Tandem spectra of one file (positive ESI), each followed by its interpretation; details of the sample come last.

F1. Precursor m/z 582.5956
[123.1168, 3]
[143.0703, 3]
[165.1274, 3]
[177.0912, 2]
[183.0289, 9]
[201.0391, 2]
[211.0964, 4]
[223.0969, 3]
[239.0919, 17]
[255.2319, 11] [C16H31O2+]
[277.1789, 3]
[281.2948, 33] [C18H37N2+]
[282.2788, 100] [C18H36NO+]
[283.2623, 11]
[295.1541, 5]
[299.3051, 29] [C18H39N2O+]
[449.3630, 3]
[473.3621, 3]
[491.3729, 32]
[501.4296, 2]
[519.4749, 13]
[537.5357, 27] [C34H69N2O2+]
-> Best ion formula, uncertain: C36H76N3O2+. This ion alone may not settle the call. RT = 7.0 min

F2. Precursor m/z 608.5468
[75.0444, 15] [C3H7O2+]
[87.0442, 7] [C4H7O2+]
[89.0598, 100]
[95.0856, 23] [C7H11+]
[101.0598, 15] [C5H9O2+]
[107.0704, 30] [C4H11O3+]
[109.1011, 13] [C8H13+]
[113.1325, 8] [C8H17+]
[121.1009, 6] [C9H13+]
[145.0859, 36] [C7H13O3+]
[149.0806, 13] [C6H13O4+]
[151.1479, 7] [C11H19+]
[163.0970, 14] [C7H15O4+]
[181.1073, 18] [C7H17O5+]
[255.1444, 32] [C10H23O7+]
[255.2322, 24] [C16H31O2+]
[281.2469, 12] [C18H33O2+]
[283.2624, 24] [C18H35O2+]
[309.2794, 23] [C20H37O2+]
[367.2703, 31] [C18H39O7+]
[447.3519, 12]
[479.3935, 22] [C26H55O7+]
-> C34H74NO7+; most likely C34H70O7 as [M+NH4]+. No structure assigned. RT = 7.0 min

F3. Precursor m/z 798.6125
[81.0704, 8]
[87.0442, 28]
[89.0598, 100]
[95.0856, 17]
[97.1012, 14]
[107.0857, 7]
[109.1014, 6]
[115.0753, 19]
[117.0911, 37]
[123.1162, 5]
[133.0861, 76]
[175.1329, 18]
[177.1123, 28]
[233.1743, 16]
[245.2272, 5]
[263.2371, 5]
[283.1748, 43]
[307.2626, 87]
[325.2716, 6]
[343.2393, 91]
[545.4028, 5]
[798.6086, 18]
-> By mass alone: 133.0861 C6H13O3+, 109.1014 C8H13+, 107.0857 C8H11+, 97.1012 C7H13+, 95.0856 C7H11+, 89.0598 C4H9O2+, 87.0442 C4H7O2+, 81.0704 C6H9+. No confident formula. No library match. RT = 7.1 min

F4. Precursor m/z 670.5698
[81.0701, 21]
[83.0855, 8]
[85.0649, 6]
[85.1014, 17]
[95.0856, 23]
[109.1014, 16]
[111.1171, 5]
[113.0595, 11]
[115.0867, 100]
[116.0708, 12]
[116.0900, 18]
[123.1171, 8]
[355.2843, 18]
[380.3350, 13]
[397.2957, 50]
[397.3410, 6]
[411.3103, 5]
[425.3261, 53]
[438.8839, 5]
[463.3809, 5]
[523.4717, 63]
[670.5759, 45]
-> By mass alone: 123.1171 C9H15+, 116.0708 C5H10NO2+, 115.0867 C5H11N2O+, 111.1171 C8H15+, 109.1014 C8H13+, 95.0856 C7H11+, 85.1014 C6H13+, 85.0649 C5H9O+, 83.0855 C6H11+, 81.0701 C6H9+. No confident formula. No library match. RT = 7.1 min

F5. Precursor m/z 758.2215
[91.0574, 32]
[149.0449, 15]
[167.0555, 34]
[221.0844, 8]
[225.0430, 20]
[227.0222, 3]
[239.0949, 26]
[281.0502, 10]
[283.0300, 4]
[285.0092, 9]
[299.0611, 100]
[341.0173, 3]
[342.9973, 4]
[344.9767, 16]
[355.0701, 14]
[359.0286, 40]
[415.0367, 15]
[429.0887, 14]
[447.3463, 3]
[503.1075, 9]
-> Likely siloxane background ion. RT = 7.1 min

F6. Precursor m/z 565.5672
[281.2948, 29] [C18H37N2+]
[282.2787, 100] [C18H36NO+]
[299.3051, 23] [C18H39N2O+]
[309.3260, 28] [C20H41N2+]
[310.3099, 98] [C20H40NO+]
[327.3367, 21] [C20H43N2O+]
[519.4710, 3]
[565.5677, 16] [precursor]
-> Likely N-[2-(hexadecanoylamino)ethyl]octadecanamide, CCCCCCCCCCCCCCCCCC(=O)NCCNC(=O)CCCCCCCCCCCCCCC or a close isomer (C36H72N2O2, [M+H]+). Class: Fatty Acyls. RT = 7.2 min.
Structure candidates for C36H72N2O2 [M+H]+, most likely first: N-[2-(hexadecanoylamino)ethyl]octadecanamide, CCCCCCCCCCCCCCCCCC(=O)NCCNC(=O)CCCCCCCCCCCCCCC (0.73); not listed (0.27)

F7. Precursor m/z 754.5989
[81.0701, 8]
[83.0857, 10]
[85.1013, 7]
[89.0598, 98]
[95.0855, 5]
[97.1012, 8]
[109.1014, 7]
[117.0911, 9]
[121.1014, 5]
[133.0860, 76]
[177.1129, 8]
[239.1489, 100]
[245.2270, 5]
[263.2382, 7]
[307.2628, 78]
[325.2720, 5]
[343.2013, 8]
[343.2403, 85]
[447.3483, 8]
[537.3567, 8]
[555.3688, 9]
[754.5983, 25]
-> By mass alone: 121.1014 C9H13+, 109.1014 C8H13+, 97.1012 C7H13+, 95.0855 C7H11+, 89.0598 C4H9O2+, 85.1013 C6H13+, 83.0857 C6H11+, 81.0701 C6H9+. No confident formula. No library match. RT = 7.2 min

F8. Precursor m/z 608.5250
[85.1011, 6] [C6H13+]
[107.0854, 10] [C8H11+]
[121.1010, 5] [C9H13+]
[149.0964, 48] [C10H13O+]
[189.1274, 6] [C13H17O+]
[191.1062, 32] [C12H15O2+]
[199.1479, 4] [C15H19+]
[201.1640, 28] [C15H21+]
[215.1426, 9] [C15H19O+]
[219.1017, 10] [C13H15O3+]
[229.1591, 69] [C16H21O+]
[231.1748, 6] [C16H23O+]
[233.1171, 10] [C14H17O3+]
[247.1690, 54] [C16H23O2+]
[249.1849, 9] [C16H25O2+]
[257.1534, 36] [C17H21O2+]
[275.1641, 100] [C17H23O3+]
[293.1744, 51] [C17H25O4+]
[311.1849, 22] [C17H27O5+]
[517.4615, 89] [C34H61O3+]
[563.4667, 14] [C35H63O5+]
[608.5244, 91] [precursor]
-> C37H70NO5+; most likely C37H66O5 as [M+NH4]+. No structure assigned. RT = 7.2 min

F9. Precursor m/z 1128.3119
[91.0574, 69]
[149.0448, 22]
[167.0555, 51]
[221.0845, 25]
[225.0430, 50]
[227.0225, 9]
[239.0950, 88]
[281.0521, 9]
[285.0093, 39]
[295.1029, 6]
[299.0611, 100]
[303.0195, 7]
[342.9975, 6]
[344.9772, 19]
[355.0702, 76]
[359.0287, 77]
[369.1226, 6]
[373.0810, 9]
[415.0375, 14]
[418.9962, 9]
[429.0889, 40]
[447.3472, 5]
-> Likely siloxane background ion. RT = 7.2 min

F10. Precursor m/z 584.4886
[83.0857, 6] [C6H11+]
[95.0855, 6] [C7H11+]
[97.0285, 20] [C5H5O2+]
[99.0441, 8] [C5H7O2+]
[99.0805, 30] [C6H11O+]
[107.0856, 13] [C8H11+]
[111.0441, 14] [C6H7O2+]
[115.0391, 15] [C5H7O3+]
[121.1013, 6] [C9H13+]
[125.0961, 9] [C8H13O+]
[139.0390, 8] [C7H7O3+]
[143.0340, 8] [C6H7O4+]
[149.0963, 10] [C10H13O+]
[153.0911, 14] [C9H13O2+]
[155.0704, 6] [C8H11O3+]
[157.0497, 50] [C7H9O4+]
[167.1068, 20] [C10H15O2+]
[195.1016, 30] [C11H15O3+]
[199.0965, 50] [C10H15O4+]
[213.1122, 100] [C11H17O4+]
[409.3314, 14] [C25H45O4+]
[465.3938, 17] [C29H53O4+]
-> C34H66NO6+; most likely C34H62O6 as [M+NH4]+. No structure assigned. RT = 7.3 min

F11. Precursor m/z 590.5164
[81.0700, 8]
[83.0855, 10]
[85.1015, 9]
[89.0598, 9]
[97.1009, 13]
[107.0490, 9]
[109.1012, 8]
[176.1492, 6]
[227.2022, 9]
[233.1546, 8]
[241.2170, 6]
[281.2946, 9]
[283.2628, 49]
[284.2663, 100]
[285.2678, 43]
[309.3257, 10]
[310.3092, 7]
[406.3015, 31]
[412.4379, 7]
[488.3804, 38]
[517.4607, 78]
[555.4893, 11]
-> Best ion formula, uncertain: C37H68NO4+. This ion alone may not settle the call. RT = 7.3 min

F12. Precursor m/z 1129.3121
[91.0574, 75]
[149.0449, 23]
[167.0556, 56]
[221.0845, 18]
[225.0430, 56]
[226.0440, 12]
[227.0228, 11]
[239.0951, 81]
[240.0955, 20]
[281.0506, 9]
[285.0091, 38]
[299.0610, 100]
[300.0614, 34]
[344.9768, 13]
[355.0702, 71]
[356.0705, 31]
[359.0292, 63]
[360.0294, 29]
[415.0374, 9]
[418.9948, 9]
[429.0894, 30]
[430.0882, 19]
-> Likely siloxane background ion. RT = 7.3 min

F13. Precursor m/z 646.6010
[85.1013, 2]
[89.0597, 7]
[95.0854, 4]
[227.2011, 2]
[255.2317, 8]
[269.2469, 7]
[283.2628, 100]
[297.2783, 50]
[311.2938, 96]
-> By mass alone: 89.0597 C4H9O2+. Tentative formulas, best first: C38H80NO6+ (score 0.19, explains 95%). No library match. RT = 7.3 min

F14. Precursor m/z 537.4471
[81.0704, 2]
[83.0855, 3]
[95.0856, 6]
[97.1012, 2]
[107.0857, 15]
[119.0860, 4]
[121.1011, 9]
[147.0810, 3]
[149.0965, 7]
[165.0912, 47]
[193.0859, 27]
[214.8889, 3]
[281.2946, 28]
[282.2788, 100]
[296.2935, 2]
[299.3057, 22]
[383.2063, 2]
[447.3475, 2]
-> Tentative formulas, best first: C28H61N2O7+ (score 0.75, explains 86%). If right, neutral C28H57NO7, [M+NH4]+. Assuming C28H61N2O7+: fragments: 299.3057 C18H39N2O+, 282.2788 C18H36NO+, 281.2946 C18H37N2+, 193.0859 C11H13O3+, 165.0912 C10H13O2+, 149.0965 C10H13O+, 121.1011 C9H13+, 107.0857 C8H11+, 95.0856 C7H11+. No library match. RT = 7.4 min

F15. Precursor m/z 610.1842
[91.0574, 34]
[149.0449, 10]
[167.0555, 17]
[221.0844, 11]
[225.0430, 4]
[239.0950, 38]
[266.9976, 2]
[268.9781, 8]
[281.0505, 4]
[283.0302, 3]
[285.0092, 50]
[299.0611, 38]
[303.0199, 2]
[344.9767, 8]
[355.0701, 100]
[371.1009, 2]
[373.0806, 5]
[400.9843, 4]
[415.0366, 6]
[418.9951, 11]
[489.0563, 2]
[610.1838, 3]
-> Likely siloxane background ion. RT = 7.5 min

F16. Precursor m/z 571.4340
[175.0731, 8] [C9H12NaO2+]
[471.3445, 80] [C28H48NaO4+]
[486.3680, 100] [C29H51NaO4+•]
[571.4326, 65] [precursor]
-> Best ion formula, uncertain: C34H60NaO5+. This ion alone may not settle the call. RT = 7.5 min

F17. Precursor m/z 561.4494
[119.0854, 2]
[137.0961, 2] [C9H13O+]
[161.0961, 2] [C11H13O+]
[165.0911, 3] [C10H13O2+]
[177.0907, 2]
[179.1067, 10] [C11H15O2+]
[189.0909, 3] [C12H13O2+]
[207.1018, 48] [C12H15O3+]
[207.1372, 11] [C13H19O2+]
[209.1534, 4] [C13H21O2+]
[221.1178, 9] [C13H17O3+]
[225.1119, 4] [C12H17O4+]
[235.0971, 5]
[249.1485, 3] [C15H21O3+]
[263.1628, 4] [C14H24NaO3+]
[281.1747, 2] [C16H25O4+]
[291.1592, 3]
[309.1688, 9] [C15H26NaO5+]
[447.3482, 2]
[477.3941, 4]
[533.4564, 12] [C32H62NaO4+]
[561.4503, 100] [precursor]
-> Best ion formula, uncertain: C33H62NaO5+. RT = 7.6 min

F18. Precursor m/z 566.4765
[83.0494, 19] [C5H7O+]
[83.0858, 3]
[107.0856, 4] [C8H11+]
[109.1017, 3]
[121.1015, 14] [C9H13+]
[123.1171, 3]
[133.1014, 8] [C10H13+]
[149.0964, 20] [C10H13O+]
[167.1073, 20] [C10H15O2+]
[177.0912, 12] [C11H13O2+]
[195.1016, 100] [C11H15O3+]
[213.1120, 11] [C11H17O4+]
[214.8891, 14]
[281.2950, 4]
[282.2755, 15]
[283.2820, 17]
[299.3043, 4]
[310.3094, 13] [C20H40NO+]
[311.3144, 21]
[327.3372, 2]
[328.3391, 3]
[465.3926, 10] [C29H53O4+]
-> Best ion formula, uncertain: C34H64NO5+. RT = 7.6 min

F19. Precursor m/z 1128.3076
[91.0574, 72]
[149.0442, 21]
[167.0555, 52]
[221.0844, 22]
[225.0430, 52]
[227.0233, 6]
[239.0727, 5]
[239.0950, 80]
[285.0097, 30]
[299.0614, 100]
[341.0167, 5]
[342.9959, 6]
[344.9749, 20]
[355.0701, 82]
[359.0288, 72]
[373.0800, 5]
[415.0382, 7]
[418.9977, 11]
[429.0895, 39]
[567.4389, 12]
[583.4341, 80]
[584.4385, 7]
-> Likely siloxane background ion. RT = 7.6 min

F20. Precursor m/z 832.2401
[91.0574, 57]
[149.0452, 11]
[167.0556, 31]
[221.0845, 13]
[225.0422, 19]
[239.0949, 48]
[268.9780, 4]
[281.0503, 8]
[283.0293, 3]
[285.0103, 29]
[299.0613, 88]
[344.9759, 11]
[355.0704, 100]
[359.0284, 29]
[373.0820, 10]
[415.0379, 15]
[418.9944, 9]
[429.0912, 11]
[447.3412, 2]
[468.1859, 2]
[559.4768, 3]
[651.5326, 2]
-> Likely siloxane background ion. RT = 7.6 min

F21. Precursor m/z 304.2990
[91.0543, 37] [C7H7+]
[212.2373, 24] [C14H30N+]
[304.2993, 100] [precursor]
-> Benzododecinium, CCCCCCCCCCCC[N+](C)(C)Cc1ccccc1 or a close isomer (C21H38N, [M]+). Class: Benzene and substituted derivatives. RT = 7.7 min.
Structure candidates for C21H38N [M]+, most likely first: Benzododecinium, CCCCCCCCCCCC[N+](C)(C)Cc1ccccc1 (0.48); not listed (0.52)

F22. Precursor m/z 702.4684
[81.0701, 6] [C6H9+]
[83.0857, 6] [C6H11+]
[85.1012, 4]
[95.0856, 9] [C7H11+]
[97.1012, 4] [C7H13+]
[109.1012, 6] [C8H13+]
[120.9661, 38]
[145.9978, 5] [C2H6NNaO3P+]
[164.0084, 22] [C2H8NNaO4P+]
[176.9924, 6] [C3H7NaO5P+]
[226.9518, 7]
[299.2574, 4] [C18H35O3+]
[305.2444, 9] [C18H34NaO2+]
[313.2722, 4]
[319.2606, 10] [C19H36NaO2+]
[401.2062, 15] [C18H35NaO6P+]
[415.2220, 15] [C19H37NaO6P+]
[539.4667, 25]
[561.4491, 49] [C33H62NaO5+]
[579.4601, 6] [C33H64NaO6+]
[659.4258, 100] [C33H65NaO9P+]
[702.4678, 86] [precursor]
-> [M+Na]+ of C35H70NO9P; a weak lead is CCCCCCCCCCCCCCC(=O)OC(O)C(COP(=O)(O)OCCN)OC(=O)CCCCCCCCCCCCCC or something close to it. Class: Glycerophospholipids. RT = 7.7 min

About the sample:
Organism: Amycolatopsis
Mass spectrometer: Q-Exactive
Preparation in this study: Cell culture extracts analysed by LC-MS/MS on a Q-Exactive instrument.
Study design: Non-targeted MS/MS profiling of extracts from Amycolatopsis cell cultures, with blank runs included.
Method: Q-Exactive LC-MS/MS
Material: cell culture extract
Study: Amycolatopsis Extracts
